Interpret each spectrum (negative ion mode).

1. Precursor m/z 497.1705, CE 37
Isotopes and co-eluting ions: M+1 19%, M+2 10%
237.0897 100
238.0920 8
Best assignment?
Tentative composition C16H34N4NaO8S2-. This ion alone may not settle the call. Eluted at 1.4 min.

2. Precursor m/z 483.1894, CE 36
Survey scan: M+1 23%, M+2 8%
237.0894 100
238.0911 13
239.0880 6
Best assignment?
Formula candidates: C19H36N2O8PS- 0.30. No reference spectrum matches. Eluted at 1.5 min.

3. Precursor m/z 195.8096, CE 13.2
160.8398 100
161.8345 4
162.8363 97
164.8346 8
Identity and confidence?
Likely inorganic or metal-containing ion. Eluted at 0.1 min.

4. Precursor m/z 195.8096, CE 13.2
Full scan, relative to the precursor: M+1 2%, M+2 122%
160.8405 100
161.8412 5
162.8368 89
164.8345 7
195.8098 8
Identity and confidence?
Likely inorganic or metal-containing ion. Eluted at 0.5 min.

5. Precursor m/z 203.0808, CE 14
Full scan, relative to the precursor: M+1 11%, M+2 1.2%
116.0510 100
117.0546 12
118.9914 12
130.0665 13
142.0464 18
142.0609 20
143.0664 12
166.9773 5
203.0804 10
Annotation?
The ion is C11H11N2O2-. Possibly formed in the source. Eluted at 1.5 min.

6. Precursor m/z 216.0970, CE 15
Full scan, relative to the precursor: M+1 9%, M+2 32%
101.0695 19
109.0225 4
109.0406 6 C5H5N2O-
111.0056 8
113.0660 12
116.0662 16
127.0513 35 C5H7N2O2-
128.0296 8
128.0887 9
138.0736 9
145.0608 25 C5H9N2O3-
146.0627 22
146.0815 23 C6H12NO3-
154.0970 100 C7H12N3O-
155.0688 15 C6H9N3O2-•
155.1017 18
166.8648 6
172.1074 8 C7H14N3O2-
181.0716 8
198.0871 16 C8H12N3O3-
198.9801 10
What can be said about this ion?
[M-H]- of C8H15N3O4; a weak lead is Alanyl-l-glutamine, CC(N)C(=O)NC(CCC(N)=O)C(=O)O or something close to it. Class: Carboxylic acids and derivatives. Eluted at 1.4 min.
Structure candidates for C8H15N3O4 [M-H]-, most likely first: Alanyl-l-glutamine, CC(N)C(=O)NC(CCC(N)=O)C(=O)O 56%; 5-amino-2-(ethylcarbamoylamino)-5-oxopentanoic acid, CCNC(=O)NC(CCC(N)=O)C(=O)O 4%; H-Gln-Ala-OH, CC(NC(=O)C(N)CCC(N)=O)C(=O)O 4%; none of these 36%

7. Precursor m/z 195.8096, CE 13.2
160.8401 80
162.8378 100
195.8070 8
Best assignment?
Likely inorganic or metal-containing ion. Eluted at 0.1 min.

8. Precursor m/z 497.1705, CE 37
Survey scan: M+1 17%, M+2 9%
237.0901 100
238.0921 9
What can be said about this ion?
Tentative composition C16H34N4NaO8S2-. This ion alone may not settle the call. Eluted at 1.5 min.

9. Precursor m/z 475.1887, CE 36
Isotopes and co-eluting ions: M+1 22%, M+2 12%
237.0893 100
238.0891 7 C12H16NO2S-
239.0877 5
Best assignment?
Tentative composition C16H35N4O8S2-. Eluted at 1.5 min.

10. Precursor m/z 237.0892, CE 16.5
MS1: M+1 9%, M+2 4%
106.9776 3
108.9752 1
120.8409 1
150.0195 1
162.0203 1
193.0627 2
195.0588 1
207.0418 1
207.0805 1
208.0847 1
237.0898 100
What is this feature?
Tentative composition C8H17N2O4S-. Eluted at 1.2 min.

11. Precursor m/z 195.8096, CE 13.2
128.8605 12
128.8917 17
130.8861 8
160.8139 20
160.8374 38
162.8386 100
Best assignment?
Likely inorganic or metal-containing ion. A better scan would help confirm this. Eluted at 1.1 min.

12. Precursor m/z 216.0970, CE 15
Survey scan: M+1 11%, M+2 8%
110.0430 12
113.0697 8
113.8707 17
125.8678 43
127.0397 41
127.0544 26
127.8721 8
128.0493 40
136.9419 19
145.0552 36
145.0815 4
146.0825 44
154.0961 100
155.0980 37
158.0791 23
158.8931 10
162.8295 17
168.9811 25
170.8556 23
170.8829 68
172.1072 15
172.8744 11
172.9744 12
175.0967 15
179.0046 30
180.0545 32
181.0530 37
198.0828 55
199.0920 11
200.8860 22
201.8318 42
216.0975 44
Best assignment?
Precursor loses CO2 to 172.1072. Small ions: 172.1072 C7H14N3O2-, 127.0397 C6H7O3-. No formula scored well. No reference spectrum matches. Eluted at 1.6 min.

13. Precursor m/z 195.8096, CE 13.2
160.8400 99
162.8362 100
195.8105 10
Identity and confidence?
Likely inorganic or metal-containing ion. Eluted at 0.8 min.

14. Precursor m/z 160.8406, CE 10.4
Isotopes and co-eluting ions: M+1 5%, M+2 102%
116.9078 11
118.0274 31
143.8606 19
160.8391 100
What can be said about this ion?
Likely inorganic or metal-containing ion. A better scan would help confirm this. Eluted at 0.7 min.

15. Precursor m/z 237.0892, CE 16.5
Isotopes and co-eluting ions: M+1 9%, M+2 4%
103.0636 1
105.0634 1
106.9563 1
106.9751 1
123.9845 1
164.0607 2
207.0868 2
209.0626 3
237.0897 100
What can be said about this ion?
Tentative composition C8H17N2O4S-. A better scan would help confirm this. Eluted at 1.5 min.

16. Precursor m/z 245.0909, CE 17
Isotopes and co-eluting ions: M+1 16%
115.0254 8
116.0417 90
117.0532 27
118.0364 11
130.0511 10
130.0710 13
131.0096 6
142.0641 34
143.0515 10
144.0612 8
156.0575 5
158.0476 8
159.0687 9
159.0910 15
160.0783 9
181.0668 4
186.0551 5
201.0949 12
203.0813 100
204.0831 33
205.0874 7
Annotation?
The ion is C13H13N2O3-. Much of the strong signal is not assigned to this ion. Eluted at 1.3 min.

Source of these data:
Organism or sample type: Homo sapiens
MS platform: Agilent 6550 QTOF
Material: follicular fluid
Method: RPLC negative mode
Sample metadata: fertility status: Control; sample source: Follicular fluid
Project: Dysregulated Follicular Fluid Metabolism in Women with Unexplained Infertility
